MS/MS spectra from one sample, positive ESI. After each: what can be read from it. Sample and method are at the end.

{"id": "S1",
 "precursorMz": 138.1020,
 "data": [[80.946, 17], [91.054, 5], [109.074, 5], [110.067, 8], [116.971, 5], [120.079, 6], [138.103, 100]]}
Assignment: Tentative composition C7H12N3+. A better scan would help confirm this. It comes off at 9.4 min.

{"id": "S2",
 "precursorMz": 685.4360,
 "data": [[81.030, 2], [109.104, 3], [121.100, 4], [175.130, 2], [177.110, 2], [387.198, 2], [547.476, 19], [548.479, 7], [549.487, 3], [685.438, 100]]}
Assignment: Not annotated. It comes off at 8.7 min.

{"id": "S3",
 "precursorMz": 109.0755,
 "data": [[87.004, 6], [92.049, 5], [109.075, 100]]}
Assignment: Composition C6H9N2+; not identified further. A better scan would help confirm this. It comes off at 8.6 min.

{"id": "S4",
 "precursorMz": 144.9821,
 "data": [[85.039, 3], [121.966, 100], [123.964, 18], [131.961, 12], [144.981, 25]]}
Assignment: Likely inorganic or metal-containing ion. Estimated probability 0.80. It comes off at 10.0 min.

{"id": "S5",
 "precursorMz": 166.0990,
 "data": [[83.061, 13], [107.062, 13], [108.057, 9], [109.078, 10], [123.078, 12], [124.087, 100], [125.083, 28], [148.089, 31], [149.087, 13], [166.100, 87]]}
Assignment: Neutral losses: H2O to 148.089, C2H2O to 124.087. Small ions: 83.061 C4H7N2+. It comes off at 10.0 min.

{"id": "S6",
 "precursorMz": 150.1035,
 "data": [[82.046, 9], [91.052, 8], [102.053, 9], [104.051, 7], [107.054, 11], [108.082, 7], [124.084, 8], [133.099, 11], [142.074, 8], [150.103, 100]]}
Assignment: Tentative composition C8H12N3+. A better scan would help confirm this. It comes off at 8.8 min.

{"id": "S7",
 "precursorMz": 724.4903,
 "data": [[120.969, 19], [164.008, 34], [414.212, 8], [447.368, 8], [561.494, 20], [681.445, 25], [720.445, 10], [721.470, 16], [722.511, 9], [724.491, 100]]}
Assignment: Tentative composition C38H72NNaO8P+. It comes off at 9.3 min.

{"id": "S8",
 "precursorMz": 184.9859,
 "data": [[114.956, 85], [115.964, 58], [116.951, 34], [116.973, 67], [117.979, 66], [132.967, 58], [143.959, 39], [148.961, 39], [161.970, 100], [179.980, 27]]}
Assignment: Likely inorganic or metal-containing ion. Estimated probability 0.80. It comes off at 10.1 min.

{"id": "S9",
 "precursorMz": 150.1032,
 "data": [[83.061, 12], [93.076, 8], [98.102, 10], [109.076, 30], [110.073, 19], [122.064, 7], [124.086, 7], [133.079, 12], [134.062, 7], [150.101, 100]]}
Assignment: Small ions: 109.076 C6H9N2+, 83.061 C4H7N2+. It comes off at 10.0 min.

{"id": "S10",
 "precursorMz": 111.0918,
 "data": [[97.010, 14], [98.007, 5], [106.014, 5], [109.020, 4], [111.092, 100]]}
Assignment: Tentative composition C6H11N2+. A better scan would help confirm this. It comes off at 9.8 min.

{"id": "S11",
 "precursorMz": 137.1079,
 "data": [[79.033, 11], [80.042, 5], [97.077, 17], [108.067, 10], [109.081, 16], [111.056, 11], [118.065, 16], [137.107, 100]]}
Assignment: Likely formula C8H12N2 ([M+H]+, ion C8H13N2+). It comes off at 9.0 min.

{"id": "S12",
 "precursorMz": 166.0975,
 "data": [[82.069, 4], [84.043, 7], [103.056, 4], [120.081, 18], [123.095, 4], [124.088, 69, "C6H10N3+"], [125.073, 7], [125.091, 6], [148.087, 11, "C8H10N3+"], [166.097, 100, "C8H12N3O+ (precursor)"]]}
Assignment: Likely formula C8H11N3O ([M+H]+, ion C8H12N3O+). A better scan would help confirm this. Estimated probability 0.78. It comes off at 8.8 min.
Chance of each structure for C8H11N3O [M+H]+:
N-(2,5-dimethylpyrimidin-4-yl)acetamide, CC(=O)Nc1nc(C)ncc1C (in silico) (0.07)
CC(=O)Nc1cnc(C)nc1C (in silico) (0.03)
CC(=O)Nc1nc(C)cnc1C (in silico) (0.03)
something else (0.87)

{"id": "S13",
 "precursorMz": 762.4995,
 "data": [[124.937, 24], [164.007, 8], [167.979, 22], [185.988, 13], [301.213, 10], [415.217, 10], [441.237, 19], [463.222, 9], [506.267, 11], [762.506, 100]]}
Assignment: Not annotated. It comes off at 8.6 min.

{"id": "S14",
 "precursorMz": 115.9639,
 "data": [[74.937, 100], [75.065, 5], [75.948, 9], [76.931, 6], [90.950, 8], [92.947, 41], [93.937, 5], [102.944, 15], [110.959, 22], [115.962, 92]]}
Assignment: Likely inorganic or metal-containing ion. Estimated probability 0.80. It comes off at 10.1 min.

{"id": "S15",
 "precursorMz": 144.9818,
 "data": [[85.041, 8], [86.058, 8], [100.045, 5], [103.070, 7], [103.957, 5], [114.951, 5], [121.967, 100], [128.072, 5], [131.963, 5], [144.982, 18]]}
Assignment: Likely inorganic or metal-containing ion. Estimated probability 0.80. It comes off at 9.3 min.

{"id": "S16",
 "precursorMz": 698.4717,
 "data": [[120.969, 24, "C2H2O4P+"], [164.009, 38, "C2H8NNaO4P+"], [182.025, 5], [237.231, 4], [419.224, 5], [535.473, 11], [557.456, 11, "C34H62NaO4+"], [655.431, 26, "C34H65NaO8P+"], [656.443, 12], [698.474, 100, "C36H70NNaO8P+ (precursor)"]]}
Assignment: Probably PE 31:1, C36H70NO8P, as [M+Na]+. Estimated probability 0.75. It comes off at 8.9 min.

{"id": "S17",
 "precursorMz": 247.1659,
 "data": [[80.949, 18], [83.061, 7, "C4H7N2+"], [124.086, 100, "C6H10N3+"], [125.090, 10], [148.093, 8], [163.097, 5], [165.112, 7], [189.107, 9], [229.129, 4], [247.170, 8, "C12H19N6+ (precursor)"]]}
Assignment: Composition C12H19N6+; not identified further. A better scan would help confirm this. Estimated probability 0.91. It comes off at 9.6 min.

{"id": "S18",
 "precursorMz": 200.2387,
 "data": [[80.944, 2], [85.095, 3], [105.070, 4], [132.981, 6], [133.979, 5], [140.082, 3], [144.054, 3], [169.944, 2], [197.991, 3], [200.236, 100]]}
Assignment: Composition C13H30N+; not identified further. A better scan would help confirm this. It comes off at 9.7 min.

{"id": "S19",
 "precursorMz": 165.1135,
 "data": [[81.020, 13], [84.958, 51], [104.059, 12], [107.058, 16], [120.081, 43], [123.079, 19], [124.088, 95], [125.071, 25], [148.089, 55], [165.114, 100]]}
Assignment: Tentative composition C8H13N4+. It comes off at 10.0 min.

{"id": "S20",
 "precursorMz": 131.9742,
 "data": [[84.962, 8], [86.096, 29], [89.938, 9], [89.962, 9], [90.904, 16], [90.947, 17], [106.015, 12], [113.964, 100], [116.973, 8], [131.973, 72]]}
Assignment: Likely inorganic or metal-containing ion. Estimated probability 0.80. It comes off at 10.2 min.

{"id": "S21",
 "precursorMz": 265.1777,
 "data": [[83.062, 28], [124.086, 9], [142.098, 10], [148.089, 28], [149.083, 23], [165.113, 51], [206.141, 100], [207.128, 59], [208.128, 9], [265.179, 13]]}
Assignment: Small ions: 124.086 C6H10N3+. It comes off at 10.1 min.

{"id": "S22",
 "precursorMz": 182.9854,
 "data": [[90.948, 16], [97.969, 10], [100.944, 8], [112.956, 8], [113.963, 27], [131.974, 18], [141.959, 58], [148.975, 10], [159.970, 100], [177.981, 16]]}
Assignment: Likely inorganic or metal-containing ion. Estimated probability 0.80. It comes off at 10.1 min.

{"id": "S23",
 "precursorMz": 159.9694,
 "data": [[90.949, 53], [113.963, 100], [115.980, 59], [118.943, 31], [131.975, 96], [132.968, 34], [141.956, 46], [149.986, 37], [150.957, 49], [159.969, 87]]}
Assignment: Tentative composition C4H2NO4S+. A better scan would help confirm this. Much of the strong signal is not assigned to this ion. It comes off at 10.1 min.

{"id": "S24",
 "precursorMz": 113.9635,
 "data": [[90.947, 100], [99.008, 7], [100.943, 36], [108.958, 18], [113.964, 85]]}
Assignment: Likely inorganic or metal-containing ion. Estimated probability 0.80. It comes off at 10.1 min.

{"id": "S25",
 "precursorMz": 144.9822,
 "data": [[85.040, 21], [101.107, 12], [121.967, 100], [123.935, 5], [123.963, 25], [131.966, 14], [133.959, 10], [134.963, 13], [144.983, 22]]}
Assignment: Likely inorganic or metal-containing ion. Estimated probability 0.80. It comes off at 8.6 min.

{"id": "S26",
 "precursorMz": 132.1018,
 "data": [[86.096, 100, "C5H12N+"], [87.101, 11], [110.017, 5], [114.091, 5, "C6H12NO+"], [121.965, 12], [132.099, 14]]}
Assignment: Likely formula C6H13NO2 ([M+H]+, ion C6H14NO2+). Likely class: Carboxylic acids and derivatives. Estimated probability 0.81. It comes off at 9.6 min.
Chance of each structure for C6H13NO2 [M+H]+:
Isoleucine, CCC(C)C(N)C(=O)O (0.16)
Leucine, CC(C)CC(N)C(=O)O (0.05)
something else (0.79)

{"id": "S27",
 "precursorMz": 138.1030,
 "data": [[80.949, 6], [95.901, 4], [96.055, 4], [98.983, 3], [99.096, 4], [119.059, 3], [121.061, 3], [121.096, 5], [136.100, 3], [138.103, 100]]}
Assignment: Likely formula C7H11N3 ([M+H]+, ion C7H12N3+). It comes off at 8.9 min.

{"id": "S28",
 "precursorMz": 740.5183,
 "data": [[83.084, 5], [95.084, 7], [120.966, 8], [135.117, 7, "C10H15+"], [164.009, 12, "C2H8NNaO4P+"], [308.296, 13, "C20H38NO+"], [603.533, 100, "C37H72NaO4+"], [604.534, 24], [697.480, 8, "C37H71NaO8P+"], [740.520, 54, "C39H76NNaO8P+ (precursor)"]]}
Assignment: A weak lead: PE 34:1, C39H76NO8P, [M+Na]+. This ion alone may not settle the call. Estimated probability 0.66. It comes off at 9.0 min.

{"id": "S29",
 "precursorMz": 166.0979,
 "data": [[84.047, 8], [107.055, 2], [120.079, 11], [124.059, 2], [124.087, 57, "C6H10N3+"], [125.073, 8], [125.086, 8], [126.057, 2], [148.084, 4], [166.098, 100, "C8H12N3O+ (precursor)"]]}
Assignment: Likely formula C8H11N3O ([M+H]+, ion C8H12N3O+). A better scan would help confirm this. Estimated probability 0.80. It comes off at 9.3 min.
Chance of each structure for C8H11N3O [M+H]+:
N-(2,5-dimethylpyrimidin-4-yl)acetamide, CC(=O)Nc1nc(C)ncc1C (in silico) (0.07)
CC(=O)Nc1cnc(C)nc1C (in silico) (0.03)
CC(=O)Nc1nc(C)cnc1C (in silico) (0.03)
something else (0.87)

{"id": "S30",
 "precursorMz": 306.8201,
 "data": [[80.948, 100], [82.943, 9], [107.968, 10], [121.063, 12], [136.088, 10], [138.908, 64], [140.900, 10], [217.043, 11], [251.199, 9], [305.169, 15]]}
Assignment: Likely inorganic or metal-containing ion. A better scan would help confirm this. Estimated probability 0.78. It comes off at 9.6 min.

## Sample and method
Source: Escherichia coli
Acquired on: maXis 4G
Preparation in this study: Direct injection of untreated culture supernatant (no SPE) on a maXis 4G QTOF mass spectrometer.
This injection: material: culture supernatant; extract: untreated, no SPE; setting: American Gut bloom isolates; method: direct injection, maXis 4G
Dataset: AMG Bloom Attack untreated supernatant
